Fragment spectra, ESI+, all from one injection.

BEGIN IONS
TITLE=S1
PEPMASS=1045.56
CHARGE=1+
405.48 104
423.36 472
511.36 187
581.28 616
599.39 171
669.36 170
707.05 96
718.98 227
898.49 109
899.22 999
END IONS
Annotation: Best ion formula, uncertain: C52H85O21+. This spectrum alone may not be enough to confirm it. Confidence 0.82. Retention 2009 s. Collision energy 35.

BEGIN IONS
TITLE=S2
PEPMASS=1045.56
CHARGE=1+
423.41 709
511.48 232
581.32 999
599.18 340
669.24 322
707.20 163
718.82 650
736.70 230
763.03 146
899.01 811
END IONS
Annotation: Best ion formula, uncertain: C52H85O21+. This spectrum alone may not be enough to confirm it. Retention 2002 s. Collision energy 35.

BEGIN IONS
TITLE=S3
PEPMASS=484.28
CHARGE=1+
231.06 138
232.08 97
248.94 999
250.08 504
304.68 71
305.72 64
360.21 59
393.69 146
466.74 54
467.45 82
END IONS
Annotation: Best ion formula, uncertain: C21H42NO11+. This spectrum alone may not be enough to confirm it. Retention 2004 s. Collision energy 35.

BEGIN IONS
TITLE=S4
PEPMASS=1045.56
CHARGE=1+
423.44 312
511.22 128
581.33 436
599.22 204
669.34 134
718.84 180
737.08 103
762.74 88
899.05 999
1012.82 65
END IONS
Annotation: Best ion formula, uncertain: C52H85O21+. This spectrum alone may not be enough to confirm it. Retention 2009 s. Collision energy 35.

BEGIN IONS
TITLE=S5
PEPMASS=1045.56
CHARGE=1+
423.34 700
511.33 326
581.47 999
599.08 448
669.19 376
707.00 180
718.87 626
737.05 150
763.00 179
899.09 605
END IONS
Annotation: Best ion formula, uncertain: C52H85O21+. This spectrum alone may not be enough to confirm it. Retention 1998 s. Collision energy 35.

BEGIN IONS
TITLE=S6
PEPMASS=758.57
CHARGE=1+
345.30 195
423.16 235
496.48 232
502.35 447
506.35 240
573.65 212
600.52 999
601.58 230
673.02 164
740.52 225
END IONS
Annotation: Best ion formula, uncertain: C42H81NO8P+. This spectrum alone may not be enough to confirm it. Retention 2048 s. Collision energy 35.

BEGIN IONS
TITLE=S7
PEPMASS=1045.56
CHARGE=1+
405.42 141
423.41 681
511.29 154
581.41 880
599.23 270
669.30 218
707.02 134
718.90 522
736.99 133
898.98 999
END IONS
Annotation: Best ion formula, uncertain: C52H85O21+. This spectrum alone may not be enough to confirm it. Retention 2050 s. Collision energy 35.

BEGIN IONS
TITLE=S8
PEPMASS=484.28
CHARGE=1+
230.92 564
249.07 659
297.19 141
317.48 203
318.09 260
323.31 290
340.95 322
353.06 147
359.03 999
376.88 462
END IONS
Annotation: Best ion formula, uncertain: C22H38N5O7+. This spectrum alone may not be enough to confirm it. Retention 2044 s. Collision energy 35.

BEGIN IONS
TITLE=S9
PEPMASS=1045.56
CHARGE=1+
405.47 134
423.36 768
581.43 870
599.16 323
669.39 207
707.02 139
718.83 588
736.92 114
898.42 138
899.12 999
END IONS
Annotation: Best ion formula, uncertain: C52H85O21+. This spectrum alone may not be enough to confirm it. Retention 2047 s. Collision energy 35.

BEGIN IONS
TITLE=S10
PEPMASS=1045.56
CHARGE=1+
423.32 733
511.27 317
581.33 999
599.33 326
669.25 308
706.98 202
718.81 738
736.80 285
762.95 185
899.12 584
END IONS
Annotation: Best ion formula, uncertain: C52H85O21+. This spectrum alone may not be enough to confirm it. Retention 1996 s. Collision energy 35.

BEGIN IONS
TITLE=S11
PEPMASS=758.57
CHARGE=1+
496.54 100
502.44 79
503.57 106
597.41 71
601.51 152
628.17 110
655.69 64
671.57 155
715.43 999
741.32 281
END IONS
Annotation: Best ion formula, uncertain: C42H81NO8P+. This spectrum alone may not be enough to confirm it. Retention 1980 s. Collision energy 35.

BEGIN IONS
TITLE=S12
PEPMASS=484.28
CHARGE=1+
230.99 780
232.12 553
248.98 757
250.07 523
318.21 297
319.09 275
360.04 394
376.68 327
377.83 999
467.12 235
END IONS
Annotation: Best ion formula, uncertain: C22H38N5O7+. This spectrum alone may not be enough to confirm it. Retention 2037 s. Collision energy 35.

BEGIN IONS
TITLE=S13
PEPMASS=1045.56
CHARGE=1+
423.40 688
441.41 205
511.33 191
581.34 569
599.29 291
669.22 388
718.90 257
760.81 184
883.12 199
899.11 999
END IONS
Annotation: Best ion formula, uncertain: C52H85O21+. This spectrum alone may not be enough to confirm it. Confidence 0.70. Retention 2005 s. Collision energy 35.

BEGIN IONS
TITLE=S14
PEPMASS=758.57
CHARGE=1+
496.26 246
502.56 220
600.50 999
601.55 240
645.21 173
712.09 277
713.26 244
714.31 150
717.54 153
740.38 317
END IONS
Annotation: Best ion formula, uncertain: C42H81NO8P+. This spectrum alone may not be enough to confirm it. Retention 2041 s. Collision energy 35.

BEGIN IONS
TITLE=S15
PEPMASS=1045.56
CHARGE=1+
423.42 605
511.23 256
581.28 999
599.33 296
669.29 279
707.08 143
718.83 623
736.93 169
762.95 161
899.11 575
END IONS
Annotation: Best ion formula, uncertain: C52H85O21+. This spectrum alone may not be enough to confirm it. Retention 2000 s. Collision energy 35.

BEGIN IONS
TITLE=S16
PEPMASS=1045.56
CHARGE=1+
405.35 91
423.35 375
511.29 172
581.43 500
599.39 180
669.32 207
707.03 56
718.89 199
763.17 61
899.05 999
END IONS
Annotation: Best ion formula, uncertain: C52H85O21+. This spectrum alone may not be enough to confirm it. Retention 2014 s. Collision energy 35.

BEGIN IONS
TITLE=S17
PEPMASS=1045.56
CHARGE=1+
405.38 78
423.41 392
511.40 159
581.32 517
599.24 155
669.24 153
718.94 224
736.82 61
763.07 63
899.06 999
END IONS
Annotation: Best ion formula, uncertain: C52H85O21+. This spectrum alone may not be enough to confirm it. Retention 2016 s. Collision energy 35.

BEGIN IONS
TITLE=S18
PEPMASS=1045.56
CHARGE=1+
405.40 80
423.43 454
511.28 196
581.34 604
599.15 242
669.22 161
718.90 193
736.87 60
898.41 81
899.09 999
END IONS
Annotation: Best ion formula, uncertain: C52H85O21+. This spectrum alone may not be enough to confirm it. Retention 2007 s. Collision energy 35.

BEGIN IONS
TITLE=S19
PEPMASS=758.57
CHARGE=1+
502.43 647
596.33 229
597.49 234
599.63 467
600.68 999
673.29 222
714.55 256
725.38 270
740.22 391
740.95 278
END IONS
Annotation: Best ion formula, uncertain: C42H81NO8P+. This spectrum alone may not be enough to confirm it. Retention 2039 s. Collision energy 35.

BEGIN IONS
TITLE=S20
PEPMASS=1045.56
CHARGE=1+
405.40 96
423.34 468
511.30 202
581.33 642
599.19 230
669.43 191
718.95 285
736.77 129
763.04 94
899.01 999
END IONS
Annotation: Best ion formula, uncertain: C52H85O21+. This spectrum alone may not be enough to confirm it. Retention 2005 s. Collision energy 35.

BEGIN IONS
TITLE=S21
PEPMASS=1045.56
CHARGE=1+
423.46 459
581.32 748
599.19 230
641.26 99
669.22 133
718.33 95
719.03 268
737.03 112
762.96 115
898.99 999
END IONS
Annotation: Best ion formula, uncertain: C52H85O21+. This spectrum alone may not be enough to confirm it. Retention 2045 s. Collision energy 35.

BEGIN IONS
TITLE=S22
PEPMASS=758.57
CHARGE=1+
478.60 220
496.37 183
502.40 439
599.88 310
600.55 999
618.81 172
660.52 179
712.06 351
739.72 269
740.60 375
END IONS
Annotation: Best ion formula, uncertain: C42H81NO8P+. This spectrum alone may not be enough to confirm it. Retention 2046 s. Collision energy 35.

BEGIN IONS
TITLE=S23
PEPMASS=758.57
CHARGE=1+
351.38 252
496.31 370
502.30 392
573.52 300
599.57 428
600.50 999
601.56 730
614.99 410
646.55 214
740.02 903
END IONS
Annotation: Best ion formula, uncertain: C42H81NO8P+. This spectrum alone may not be enough to confirm it. Retention 2050 s. Collision energy 35.

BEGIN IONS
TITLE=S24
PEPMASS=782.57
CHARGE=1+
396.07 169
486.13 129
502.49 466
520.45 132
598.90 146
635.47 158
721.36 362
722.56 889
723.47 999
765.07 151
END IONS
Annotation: Best ion formula, uncertain: C44H81NO8P+. This spectrum alone may not be enough to confirm it. Retention 2048 s. Collision energy 35.

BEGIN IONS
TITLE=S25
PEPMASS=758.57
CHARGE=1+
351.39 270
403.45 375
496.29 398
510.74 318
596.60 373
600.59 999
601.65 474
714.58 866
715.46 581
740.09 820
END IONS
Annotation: Best ion formula, uncertain: C42H81NO8P+. This spectrum alone may not be enough to confirm it. Retention 1981 s. Collision energy 35.

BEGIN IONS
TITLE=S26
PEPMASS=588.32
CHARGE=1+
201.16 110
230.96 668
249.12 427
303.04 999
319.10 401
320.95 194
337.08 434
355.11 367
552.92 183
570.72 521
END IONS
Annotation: Best ion formula, uncertain: C26H46N5O10+. This spectrum alone may not be enough to confirm it. Retention 1980 s. Collision energy 35.

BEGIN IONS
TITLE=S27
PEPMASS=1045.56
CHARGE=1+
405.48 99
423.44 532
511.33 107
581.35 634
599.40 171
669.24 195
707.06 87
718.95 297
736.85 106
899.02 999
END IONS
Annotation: Best ion formula, uncertain: C52H85O21+. This spectrum alone may not be enough to confirm it. Retention 2052 s. Collision energy 35.

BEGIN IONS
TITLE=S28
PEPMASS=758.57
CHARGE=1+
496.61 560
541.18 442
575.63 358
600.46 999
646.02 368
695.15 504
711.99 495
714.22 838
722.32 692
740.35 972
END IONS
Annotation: Best ion formula, uncertain: C42H81NO8P+. This spectrum alone may not be enough to confirm it. Retention 1995 s. Collision energy 35.

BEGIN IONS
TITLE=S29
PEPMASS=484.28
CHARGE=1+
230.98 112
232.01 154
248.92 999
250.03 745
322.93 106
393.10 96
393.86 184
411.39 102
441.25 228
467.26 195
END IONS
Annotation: Best ion formula, uncertain: C22H38N5O7+. This spectrum alone may not be enough to confirm it. Retention 2006 s. Collision energy 35.

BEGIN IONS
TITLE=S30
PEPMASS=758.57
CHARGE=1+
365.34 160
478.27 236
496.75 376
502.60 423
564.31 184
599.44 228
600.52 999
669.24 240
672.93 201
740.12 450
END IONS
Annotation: Best ion formula, uncertain: C42H81NO8P+. This spectrum alone may not be enough to confirm it. Retention 2043 s. Collision energy 35.

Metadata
Listed for the study as a whole: Medicago truncatula, blank sample
Acquired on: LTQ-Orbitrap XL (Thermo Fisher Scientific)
Sample: organism: Medicago truncatula; tissue: shoot; cultivar: Jemalong A17; treatment: Unlabeled
Project: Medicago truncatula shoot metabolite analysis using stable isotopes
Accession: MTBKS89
